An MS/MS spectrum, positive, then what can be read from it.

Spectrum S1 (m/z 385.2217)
57.071 = 997 [C4H9+]; 74.097 = 10000; 81.070 = 1346 [C6H9+]; 93.070 = 1182 [C7H9+]; 95.086 = 1371 [C7H11+]; 107.086 = 8418 [C8H11+]; 121.102 = 1896; 123.117 = 961 [C9H15+]; 145.065 = 1151 [C10H9O+]; 147.080 = 5166 [C10H11O+];
149.096 = 1531 [C10H13O+]; 159.080 = 1578 [C11H11O+]; 167.107 = 9756 [C10H15O2+]; 168.110 = 1753; 173.096 = 997 [C12H13O+]; 185.096 = 2683 [C13H13O+]; 187.112 = 3057 [C13H15O+]; 329.173 = 1161
Ion formula probably C20H33O7+. tR 391 s.

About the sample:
Source given for the study: environmental samples
Acquired on: Q Exactive HF
Preparation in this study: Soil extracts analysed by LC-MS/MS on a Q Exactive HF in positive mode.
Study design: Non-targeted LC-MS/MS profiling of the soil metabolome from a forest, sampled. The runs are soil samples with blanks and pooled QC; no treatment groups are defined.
Setting: forest
Material: forest soil
Method: positive mode LC-MS/MS, Q Exactive HF
Dataset: Tuebingen Forest Soil Meta-Metabolome
